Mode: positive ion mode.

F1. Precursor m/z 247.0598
205.049;70(C11H9O4+ loss of C2H2O) 175.075;30(C11H11O2+ loss of C2O3)
160.052;15(C10H8O2+•) 124.087;100
107.085;4
Best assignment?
The ion is C13H11O5+. Estimated probability 1.00. It comes off at 5.7 min.

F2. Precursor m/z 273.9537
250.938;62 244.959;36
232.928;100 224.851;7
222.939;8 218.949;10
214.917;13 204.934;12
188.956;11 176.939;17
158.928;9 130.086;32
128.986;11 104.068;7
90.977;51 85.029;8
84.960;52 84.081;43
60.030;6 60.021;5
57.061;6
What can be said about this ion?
Likely inorganic or metal-containing ion. Estimated probability 0.80. It comes off at 0.2 min.

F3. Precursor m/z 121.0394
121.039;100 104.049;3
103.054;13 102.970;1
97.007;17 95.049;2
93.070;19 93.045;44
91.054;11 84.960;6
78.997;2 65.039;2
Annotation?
The ion is C6H5N2O+. It comes off at 0.4 min.

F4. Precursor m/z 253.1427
253.143;100(C14H21O4+ (precursor)) 224.090;9
151.112;18(C10H15O+) 133.101;49(C10H13+)
122.896;8 117.851;7
115.964;7 109.101;36(C8H13+)
107.085;13(C8H11+) 105.070;7(C8H9+)
91.054;11(C7H7+) 77.894;7
71.013;7(C3H3O2+) 69.034;7(C4H5O+)
52.943;5
Which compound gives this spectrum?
Best ion formula, uncertain: C14H21O4+. Estimated probability 0.79. It comes off at 5.0 min.
Ranked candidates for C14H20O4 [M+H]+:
0.10 C=C(CO)C(=O)OC1CC2CC1C1CC(O)CC21
0.08 C=C(CO)C(=O)OC1CC2CC1C1C(C)OCC21
0.06 C=C(CO)C(=O)OC1CCC2C3CC(CC3O)C12
0.76 something else

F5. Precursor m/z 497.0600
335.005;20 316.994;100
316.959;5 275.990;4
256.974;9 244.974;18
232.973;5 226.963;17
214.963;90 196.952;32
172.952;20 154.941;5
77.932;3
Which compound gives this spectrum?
Likely inorganic or metal-containing ion. Estimated probability 0.80. It comes off at 0.3 min.

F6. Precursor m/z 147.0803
147.081;100(C10H11O+ (precursor)) 130.029;29
128.950;5 123.964;7
119.086;50(C9H11+ loss of CO) 119.049;7(C8H7O+ loss of C2H4)
105.070;27(C8H9+ loss of C2H2O) 102.989;4
91.054;24(C7H7+ loss of C3H4O) 88.968;3
63.030;3 55.935;3
Annotation?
The ion is C10H11O+. This scan alone may not settle the call. Estimated probability 0.98. It comes off at 3.9 min.

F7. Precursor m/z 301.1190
255.113;100(C15H15N2O2+ loss of CH2O2) 227.119;16
160.863;5 109.887;5
78.951;4
What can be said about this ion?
Ion C16H17N2O4+, likely [M+H]+ of C16H16N2O4; structure open. This scan alone may not settle the call. Estimated probability 0.72. It comes off at 3.7 min.
Ranked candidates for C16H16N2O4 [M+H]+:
0.20 COc1ncccc1C(=O)NC(Cc1ccccc1)C(=O)O
0.80 something else

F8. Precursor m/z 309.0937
309.093;85(C13H18NaO7+ (precursor)) 277.067;100(C12H14NaO6+ loss of CH4O)
225.092;20 219.017;11
211.074;70 204.040;19(C9H9NaO4+•)
172.962;9 103.994;8
71.049;9(C4H7O+) 62.037;7
Identity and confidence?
Best ion formula, uncertain: C13H18NaO7+. This scan alone may not settle the call. Estimated probability 0.69. It comes off at 2.8 min.

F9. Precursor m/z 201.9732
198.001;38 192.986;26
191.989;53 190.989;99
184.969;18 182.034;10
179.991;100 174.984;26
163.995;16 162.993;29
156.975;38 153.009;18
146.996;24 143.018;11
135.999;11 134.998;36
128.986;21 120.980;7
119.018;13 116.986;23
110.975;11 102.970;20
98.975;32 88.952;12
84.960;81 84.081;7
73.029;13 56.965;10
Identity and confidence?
Probably not a sample metabolite as such: calcium adduct ion, CaC9H5NCl+. Estimated probability 0.64. It comes off at 0.2 min.

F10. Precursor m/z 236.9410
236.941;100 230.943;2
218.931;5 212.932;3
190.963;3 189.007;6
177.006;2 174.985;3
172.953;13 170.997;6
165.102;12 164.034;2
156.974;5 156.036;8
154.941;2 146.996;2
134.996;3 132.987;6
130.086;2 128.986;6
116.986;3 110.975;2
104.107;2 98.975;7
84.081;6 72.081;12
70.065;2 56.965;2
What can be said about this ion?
Precursor loses H2O to 218.931, HPO3 to 156.974. No formula scored well. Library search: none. It comes off at 0.3 min.

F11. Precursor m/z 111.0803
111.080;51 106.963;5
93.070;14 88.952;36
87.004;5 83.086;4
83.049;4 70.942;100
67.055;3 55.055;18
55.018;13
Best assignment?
The ion is C7H11O+. Much of the strong signal is not assigned to this ion. It comes off at 2.3 min.

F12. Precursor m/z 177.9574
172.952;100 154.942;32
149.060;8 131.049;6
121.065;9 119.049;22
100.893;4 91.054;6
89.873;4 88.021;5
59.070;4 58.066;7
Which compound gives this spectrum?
No formula scored well. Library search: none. It comes off at 0.4 min.

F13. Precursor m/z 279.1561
279.156;100(C14H24NaO4+ (precursor)) 204.043;52
135.117;8(C10H15+) 124.087;26
123.118;7(C9H15+) 111.081;6(C7H11O+)
109.101;6(C8H13+) 107.085;7(C8H11+)
99.080;8(C6H11O+) 97.136;6
95.085;11(C7H11+) 93.069;10(C7H9+)
81.070;9(C6H9+) 80.948;40
69.070;8(C5H9+) 67.055;24(C5H7+)
What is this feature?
Best ion formula, uncertain: C14H24NaO4+. The call may need more than this one scan. Estimated probability 0.77. It comes off at 5.3 min.

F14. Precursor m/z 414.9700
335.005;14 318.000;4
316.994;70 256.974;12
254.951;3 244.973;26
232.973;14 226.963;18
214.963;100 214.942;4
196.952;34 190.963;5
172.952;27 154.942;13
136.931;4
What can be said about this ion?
Likely inorganic or metal-containing ion. Estimated probability 0.80. It comes off at 0.3 min.

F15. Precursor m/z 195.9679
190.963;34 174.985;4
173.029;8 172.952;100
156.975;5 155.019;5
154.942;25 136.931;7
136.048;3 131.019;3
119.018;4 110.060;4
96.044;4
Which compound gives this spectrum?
Likely inorganic or metal-containing ion. Estimated probability 0.80. It comes off at 0.3 min.

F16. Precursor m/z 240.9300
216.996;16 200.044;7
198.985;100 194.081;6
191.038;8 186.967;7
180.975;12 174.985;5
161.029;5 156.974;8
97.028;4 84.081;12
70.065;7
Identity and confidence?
No formula scored well. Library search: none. It comes off at 0.3 min.

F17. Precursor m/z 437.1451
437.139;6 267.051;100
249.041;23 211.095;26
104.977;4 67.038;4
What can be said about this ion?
Candidate ion formulas, none certain: C22H21N4O6+ 0.33. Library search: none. It comes off at 3.3 min.

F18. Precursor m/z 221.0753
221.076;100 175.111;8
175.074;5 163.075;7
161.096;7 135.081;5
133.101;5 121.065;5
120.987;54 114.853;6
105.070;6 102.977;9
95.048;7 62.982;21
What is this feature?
Small ions: 135.081 C9H11O+, 133.101 C10H13+, 121.065 C8H9O+, 105.070 C8H9+. No formula scored well. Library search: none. It comes off at 2.7 min.

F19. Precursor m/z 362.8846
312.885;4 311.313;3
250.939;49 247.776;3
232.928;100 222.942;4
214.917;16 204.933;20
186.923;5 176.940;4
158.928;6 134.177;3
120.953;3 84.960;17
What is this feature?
Likely inorganic or metal-containing ion. Estimated probability 0.80. It comes off at 0.2 min.

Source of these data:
Organism: Homo sapiens
Mass spectrometer: Q Exactive
Sample: extract: ethanol-water (9:1); method: C18 reverse phase, positive mode, Q Exactive; material: stool; treatment: sleep restriction/sleep loss; time: visit 2
Data set: ONR Primary - Stool
Tags: metabolomics, GNPS, Humans, Sleep
